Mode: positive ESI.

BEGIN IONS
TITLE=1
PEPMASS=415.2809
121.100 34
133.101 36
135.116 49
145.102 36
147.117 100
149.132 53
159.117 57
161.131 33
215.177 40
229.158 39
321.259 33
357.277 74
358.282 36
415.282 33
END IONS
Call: Likely Deoxycholic acid, CC(CCC(=O)O)C1CCC2C3CCC4CC(O)CCC4(C)C3CC(O)C12C or a close isomer (C24H40O4, [M+Na]+). Likely class: Steroids and steroid derivatives. Estimated probability 0.89. Elutes at 5.6 min.
Candidates for C24H40O4 [M+Na]+, with the chance of each: Deoxycholic acid, CC(CCC(=O)O)C1CCC2C3CCC4CC(O)CCC4(C)C3CC(O)C12C: 0.48; 11beta,12beta-Dihydroxy-5beta-cholan-24-oic Acid, CC(CCC(=O)O)C1CCC2C3CCC4CCCCC4(C)C3C(O)C(O)C12C: 0.10; Isodeoxycholic acid, CC(CCC(=O)O)C1CCC2C3C(O)CC4CCCCC4(C)C3CC(O)C12C: 0.08; Avideoxycholic acid, CC(CCC(=O)O)C1C(O)CC2C3CCC4CC(O)CCC4(C)C3CCC21C: 0.05; CC(CCC(=O)O)C1CCC2C3CCC4CC(O)CCC4(C)C3C(O)CC12C: 0.05; none of these: 0.24

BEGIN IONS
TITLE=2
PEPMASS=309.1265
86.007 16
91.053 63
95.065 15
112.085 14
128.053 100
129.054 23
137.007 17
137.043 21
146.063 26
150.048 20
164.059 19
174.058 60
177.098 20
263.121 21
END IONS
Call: Mass differences fit CH2O2 to 263.121. Likely benzylpenilloic acid, CC1(C)SC(CNC(=O)Cc2ccccc2)NC1C(=O)O (C15H20N2O3S, [M+H]+). Estimated probability 0.70. Elutes at 3.7 min.
Candidates for C15H20N2O3S [M+H]+, with the chance of each: benzylpenilloic acid, CC1(C)SC(CNC(=O)Cc2ccccc2)NC1C(=O)O: 0.70; none of these: 0.30

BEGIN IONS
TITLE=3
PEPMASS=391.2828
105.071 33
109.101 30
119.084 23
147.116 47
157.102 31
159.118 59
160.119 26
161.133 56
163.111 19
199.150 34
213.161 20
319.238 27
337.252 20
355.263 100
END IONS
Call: Mass differences fit 2 H2O to 355.263, 3 H2O to 337.252. Likely formula C24H38O4 ([M+H]+, ion C24H39O4+). Estimated probability 0.84. Elutes at 5.3 min.
Candidates, with the chance of each: 3a,7k-chenodeoxy-cholic-acid, CC(CCC(=O)O)C1CCC2C3C(=O)CC4CC(O)CCC4(C)C3CCC12C as [M+H]+: 0.30; Muricholic acid, CC(CCC(=O)O)C1CCC2C3C(O)C(O)C4CC(O)CCC4(C)C3CCC12C as [M+H-H2O]+: 0.10; CC(CCC(=O)O)C1CCC2C3CC(=O)C4CC(O)CCC4(C)C3CCC12C as [M+H]+: 0.08; 3beta-Hydroxy-11-oxo-5beta-cholan-24-oic Acid, CC(CCC(=O)O)C1CCC2C3CCC4CC(O)CCC4(C)C3C(=O)CC12C as [M+H]+: 0.03; none of these: 0.49

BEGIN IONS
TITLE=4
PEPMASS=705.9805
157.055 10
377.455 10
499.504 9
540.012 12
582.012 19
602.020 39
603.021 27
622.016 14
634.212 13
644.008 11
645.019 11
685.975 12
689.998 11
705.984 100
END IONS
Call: Mass differences fit HF to 685.975. Elutes at 0.4 min.

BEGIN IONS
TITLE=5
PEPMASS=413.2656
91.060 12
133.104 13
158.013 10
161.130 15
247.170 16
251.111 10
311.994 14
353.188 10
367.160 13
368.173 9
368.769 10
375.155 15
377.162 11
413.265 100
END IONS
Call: Ion formula C24H38NaO4+; adduct and structure open. A better scan would help confirm this. Elutes at 5.8 min.

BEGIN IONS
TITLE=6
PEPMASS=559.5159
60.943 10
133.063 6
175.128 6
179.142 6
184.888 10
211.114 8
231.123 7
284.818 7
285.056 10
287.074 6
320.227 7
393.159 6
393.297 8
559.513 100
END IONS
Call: Ion formula probably C34H68N2NaO2+. This ion alone may not settle the call. Elutes at 9.4 min.

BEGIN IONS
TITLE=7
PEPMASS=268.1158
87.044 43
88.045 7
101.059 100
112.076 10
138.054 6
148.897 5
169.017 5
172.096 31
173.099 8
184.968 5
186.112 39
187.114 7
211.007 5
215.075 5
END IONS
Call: Ion formula probably C11H19NNaO5+. This ion alone may not settle the call. Estimated probability 0.79. Elutes at 3.7 min.

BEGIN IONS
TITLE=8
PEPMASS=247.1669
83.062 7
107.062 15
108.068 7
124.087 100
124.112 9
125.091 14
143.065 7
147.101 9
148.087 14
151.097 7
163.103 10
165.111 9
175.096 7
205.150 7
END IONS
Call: Ion formula C12H19N6+; adduct and structure open. A better scan would help confirm this. Estimated probability 0.90. Elutes at 10.2 min.

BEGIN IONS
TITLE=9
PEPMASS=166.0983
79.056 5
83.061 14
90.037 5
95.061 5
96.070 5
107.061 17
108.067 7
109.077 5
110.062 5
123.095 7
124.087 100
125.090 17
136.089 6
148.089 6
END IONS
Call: Mass differences fit C2H2O to 124.087. Low-mass fragments fit 95.061 C5H7N2+, 83.061 C4H7N2+. Ranked ion formulas (unconfirmed): C8H12N3O+ (score 0.14, explains 43%). Elutes at 10.9 min.

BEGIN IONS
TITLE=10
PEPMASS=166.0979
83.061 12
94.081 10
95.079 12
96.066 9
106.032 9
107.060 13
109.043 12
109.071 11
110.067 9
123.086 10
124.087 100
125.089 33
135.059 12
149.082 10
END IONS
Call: Mass differences fit C2H2O to 124.087. Likely formula C8H11N3O ([M+H]+, ion C8H12N3O+). A better scan would help confirm this. Estimated probability 0.72. Elutes at 9.4 min.
Candidates for C8H11N3O [M+H]+, with the chance of each: CC(=O)Nc1nc(N)ccc1C (in silico): 0.04; CC(=O)Nc1cc(C)cc(N)n1 (in silico): 0.04; CC(=O)Nc1ccc(C)c(N)n1 (in silico): 0.03; none of these: 0.89

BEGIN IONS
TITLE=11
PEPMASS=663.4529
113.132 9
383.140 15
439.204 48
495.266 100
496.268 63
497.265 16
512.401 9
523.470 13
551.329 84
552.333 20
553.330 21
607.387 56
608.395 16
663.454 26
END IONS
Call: Mass differences fit C4H8 to 607.387. Likely Tris(2,4-di-tert-butylphenyl)phosphate, CC(C)(C)c1ccc(OP(=O)(Oc2ccc(C(C)(C)C)cc2C(C)(C)C)Oc2ccc(C(C)(C)C)cc2C(C)(C)C)c(C(C)(C)C)c1 (C42H63O4P, [M+H]+). Likely class: Organic phosphoric acids and derivatives. Estimated probability 0.80. Elutes at 9.6 min.
Candidates for C42H63O4P [M+H]+, with the chance of each: Tris(2,4-di-tert-butylphenyl)phosphate, CC(C)(C)c1ccc(OP(=O)(Oc2ccc(C(C)(C)C)cc2C(C)(C)C)Oc2ccc(C(C)(C)C)cc2C(C)(C)C)c(C(C)(C)C)c1: 0.80; none of these: 0.20

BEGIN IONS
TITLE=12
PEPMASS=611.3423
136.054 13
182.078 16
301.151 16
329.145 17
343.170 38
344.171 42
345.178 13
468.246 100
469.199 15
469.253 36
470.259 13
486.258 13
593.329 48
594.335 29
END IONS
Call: Mass differences fit H2O to 593.329. Likely formula C33H46N4O7 ([M+H]+, ion C33H47N4O7+). Likely class: Tetrapyrroles and derivatives. A better scan would help confirm this. Estimated probability 0.92. Elutes at 4.3 min.
Candidates for C33H46N4O7 [M+H]+, with the chance of each: CCC1C(C=C2NC(Cc3[nH]c(CC4NC(=O)C(C(C)O)=C4C)c(C)c3CCC(=O)O)=C(CCC(=O)O)C2C)NC(=O)C1C: 0.06; CC=C1C(O)NC(Cc2[nH]c(C=c3[nH]c(=C(O)C4NC(=O)C(C)C4CC)c(C)c3CCC(=O)O)c(CCC(=O)O)c2C)C1C: 0.05; none of these: 0.89

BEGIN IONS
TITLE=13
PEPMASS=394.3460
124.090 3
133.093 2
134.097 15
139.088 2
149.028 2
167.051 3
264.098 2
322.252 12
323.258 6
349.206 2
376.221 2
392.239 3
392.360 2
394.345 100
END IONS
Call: Tentatively DODPA, CC(C)(C)CC(C)(C)c1ccc(Nc2ccc(C(C)(C)CC(C)(C)C)cc2)cc1 or a related isomer (C28H43N, [M+H]+). Elutes at 10.3 min.

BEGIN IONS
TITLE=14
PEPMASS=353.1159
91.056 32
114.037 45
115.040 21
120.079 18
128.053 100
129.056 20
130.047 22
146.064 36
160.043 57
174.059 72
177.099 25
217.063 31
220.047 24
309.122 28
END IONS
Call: Tentatively Benzylpenicilloic acid, CC1(C)SC(C(NC(=O)Cc2ccccc2)C(=O)O)NC1C(=O)O (C16H20N2O5S, [M+H]+). Likely class: Carboxylic acids and derivatives. A better scan would help confirm this. Estimated probability 0.64. Elutes at 3.8 min.
Candidates for C16H20N2O5S [M+H]+, with the chance of each: Benzylpenicilloic acid, CC1(C)SC(C(NC(=O)Cc2ccccc2)C(=O)O)NC1C(=O)O: 0.64; CC1(C)C(C(=O)O)N2C(=O)C(NC(=O)Cc3ccccc3)C2[SH]1O: 0.06; none of these: 0.30

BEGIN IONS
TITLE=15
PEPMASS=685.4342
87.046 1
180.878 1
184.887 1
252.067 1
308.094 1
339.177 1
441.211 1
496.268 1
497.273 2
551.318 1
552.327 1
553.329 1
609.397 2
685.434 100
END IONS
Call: Ion formula probably C42H63NaO4P+. This ion alone may not settle the call. Elutes at 9.7 min.

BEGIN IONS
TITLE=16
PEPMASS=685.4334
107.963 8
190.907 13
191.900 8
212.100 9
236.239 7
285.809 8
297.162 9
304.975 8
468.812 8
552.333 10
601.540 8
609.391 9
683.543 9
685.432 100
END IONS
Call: Ion formula probably C42H63NaO4P+. This ion alone may not settle the call. Elutes at 9.5 min.

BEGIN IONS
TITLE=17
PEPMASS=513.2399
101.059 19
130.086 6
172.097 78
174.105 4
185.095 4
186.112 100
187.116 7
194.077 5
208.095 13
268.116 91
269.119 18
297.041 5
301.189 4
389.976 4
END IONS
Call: Ion formula probably C22H38N2NaO10+. Estimated probability 0.78. Elutes at 3.7 min.

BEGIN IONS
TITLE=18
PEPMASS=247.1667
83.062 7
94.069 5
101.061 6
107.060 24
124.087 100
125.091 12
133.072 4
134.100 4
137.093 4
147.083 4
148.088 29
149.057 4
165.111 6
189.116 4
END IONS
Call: Ion formula C12H19N6+; adduct and structure open. A better scan would help confirm this. Estimated probability 0.96. Elutes at 9.1 min.

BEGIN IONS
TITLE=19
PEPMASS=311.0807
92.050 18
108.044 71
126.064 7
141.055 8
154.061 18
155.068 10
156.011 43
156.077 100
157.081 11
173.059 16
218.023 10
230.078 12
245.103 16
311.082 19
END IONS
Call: Likely Sulfadimethoxine, COc1cc(NS(=O)(=O)c2ccc(N)cc2)nc(OC)n1 (C12H14N4O4S, [M+H]+). Likely class: Benzene and substituted derivatives. Estimated probability 0.77. Elutes at 4.3 min.
Candidates for C12H14N4O4S [M+H]+, with the chance of each: Sulfadimethoxine, COc1cc(NS(=O)(=O)c2ccc(N)cc2)nc(OC)n1: 0.77; sulphamoprine, COc1cc(OC)nc(NS(=O)(=O)c2ccc(N)cc2)n1: 0.09; Sulfadoxine, COc1ncnc(NS(=O)(=O)c2ccc(N)cc2)c1OC: 0.05; none of these: 0.09

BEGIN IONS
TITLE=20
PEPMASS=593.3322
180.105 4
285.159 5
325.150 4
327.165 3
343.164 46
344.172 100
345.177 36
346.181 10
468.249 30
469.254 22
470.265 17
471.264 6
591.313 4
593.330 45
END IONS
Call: Likely formula C33H44N4O6 ([M+H]+, ion C33H45N4O6+). Likely class: Tetrapyrroles and derivatives. Estimated probability 0.85. Elutes at 4.4 min.
Candidates for C33H44N4O6 [M+H]+, with the chance of each: CCC1=C(C)C(=O)NC1CC1=NC(=Cc2[nH]c(CC3NC(=O)C(CC)C3C)c(C)c2CCC(=O)O)C(CCC(=O)O)=C1C (in silico): 0.12; CCC=C(C)C(Cc1[nH]c(C=C2N=C(CC3NC(=O)C(C)=C3CC)C(C)=C2CCC(=O)O)c(CCC(=O)O)c1C)NC=O: 0.04; none of these: 0.84

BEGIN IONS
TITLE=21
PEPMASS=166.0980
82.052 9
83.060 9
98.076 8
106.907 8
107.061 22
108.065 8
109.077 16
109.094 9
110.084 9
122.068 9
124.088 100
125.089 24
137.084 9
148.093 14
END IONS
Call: Mass differences fit C2H2O to 124.088. Ion formula probably C8H12N3O+. A better scan would help confirm this. Elutes at 9.9 min.

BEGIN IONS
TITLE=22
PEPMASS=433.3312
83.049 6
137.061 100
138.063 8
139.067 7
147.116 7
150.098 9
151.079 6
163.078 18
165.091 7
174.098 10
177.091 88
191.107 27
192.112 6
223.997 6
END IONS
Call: Likely formula C27H44O4 ([M+H]+, ion C27H45O4+). Estimated probability 0.76. Elutes at 8.5 min.
Candidates for C27H44O4 [M+H]+, with the chance of each: Cc1cc(O)cc2c1OC(C)(CCCC(C)CCCC(C)CCCC(C)C(=O)O)CC2: 0.40; none of these: 0.60

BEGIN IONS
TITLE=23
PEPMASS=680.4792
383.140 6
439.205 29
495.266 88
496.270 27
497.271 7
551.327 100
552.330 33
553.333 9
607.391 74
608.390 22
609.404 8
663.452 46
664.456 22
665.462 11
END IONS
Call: Mass differences fit NH3 to 663.452. Likely Tris(2,4-di-tert-butylphenyl)phosphate, CC(C)(C)c1ccc(OP(=O)(Oc2ccc(C(C)(C)C)cc2C(C)(C)C)Oc2ccc(C(C)(C)C)cc2C(C)(C)C)c(C(C)(C)C)c1 (C42H63O4P, [M+NH4]+). Likely class: Organic phosphoric acids and derivatives. Estimated probability 0.79. Elutes at 9.7 min.
Candidates for C42H63O4P [M+NH4]+, with the chance of each: Tris(2,4-di-tert-butylphenyl)phosphate, CC(C)(C)c1ccc(OP(=O)(Oc2ccc(C(C)(C)C)cc2C(C)(C)C)Oc2ccc(C(C)(C)C)cc2C(C)(C)C)c(C(C)(C)C)c1: 0.79; none of these: 0.21

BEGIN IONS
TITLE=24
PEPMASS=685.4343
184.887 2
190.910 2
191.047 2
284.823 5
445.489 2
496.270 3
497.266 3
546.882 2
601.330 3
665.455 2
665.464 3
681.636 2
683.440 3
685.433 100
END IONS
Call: Ion formula probably C42H63NaO4P+. This ion alone may not settle the call. Elutes at 9.6 min.

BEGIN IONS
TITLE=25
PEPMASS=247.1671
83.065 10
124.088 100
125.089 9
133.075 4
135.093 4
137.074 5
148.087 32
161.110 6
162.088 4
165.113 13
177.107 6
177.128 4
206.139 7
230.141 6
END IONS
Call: Ion formula C12H19N6+; adduct and structure open. A better scan would help confirm this. Estimated probability 0.97. Elutes at 10.9 min.

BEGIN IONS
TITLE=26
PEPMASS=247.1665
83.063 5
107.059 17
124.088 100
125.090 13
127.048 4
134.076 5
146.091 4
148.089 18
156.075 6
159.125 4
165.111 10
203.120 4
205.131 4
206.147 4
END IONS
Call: Ion formula C12H19N6+; adduct and structure open. A better scan would help confirm this. Elutes at 9.6 min.

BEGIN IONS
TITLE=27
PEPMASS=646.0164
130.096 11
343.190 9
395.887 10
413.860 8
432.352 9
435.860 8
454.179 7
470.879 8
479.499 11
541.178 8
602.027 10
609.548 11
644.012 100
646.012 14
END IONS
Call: Mass differences fit CO2 to 602.027. Low-mass fragments fit 130.096 C5H12N3O+. Elutes at 1.8 min.

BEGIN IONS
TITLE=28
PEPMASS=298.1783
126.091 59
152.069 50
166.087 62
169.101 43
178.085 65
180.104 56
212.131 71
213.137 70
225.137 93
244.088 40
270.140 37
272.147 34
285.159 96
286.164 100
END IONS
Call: Low-mass fragments fit 169.101 C13H13+. Elutes at 4.5 min.

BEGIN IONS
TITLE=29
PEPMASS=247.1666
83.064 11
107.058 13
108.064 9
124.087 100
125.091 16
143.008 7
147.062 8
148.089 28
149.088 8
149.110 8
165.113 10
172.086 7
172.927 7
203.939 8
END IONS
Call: Ion formula probably C12H19N6+. A better scan would help confirm this. Estimated probability 0.90. Elutes at 8.6 min.

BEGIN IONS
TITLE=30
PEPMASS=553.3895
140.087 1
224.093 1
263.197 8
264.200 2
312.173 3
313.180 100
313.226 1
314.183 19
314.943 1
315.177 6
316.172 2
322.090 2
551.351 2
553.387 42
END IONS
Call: Likely formula C30H58O5S ([M+Na]+, ion C30H58NaO5S+). Estimated probability 0.70. Elutes at 10.5 min.
Candidates for C30H58O5S [M+Na]+, with the chance of each: Didodecyl 3,3'-sulphinylbispropionate, CCCCCCCCCCCCOC(=O)CC[S+]([O-])CCC(=O)OCCCCCCCCCCCC: 0.37; none of these: 0.63

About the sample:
Listed for the study as a whole: Homo sapiens, Rattus norvegicus
Acquired on: maXis
Preparation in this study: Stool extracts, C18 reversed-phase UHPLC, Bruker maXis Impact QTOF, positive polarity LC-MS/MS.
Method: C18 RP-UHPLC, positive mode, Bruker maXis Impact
Material: stool
Project: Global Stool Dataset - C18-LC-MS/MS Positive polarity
Tags: Stool
MassIVE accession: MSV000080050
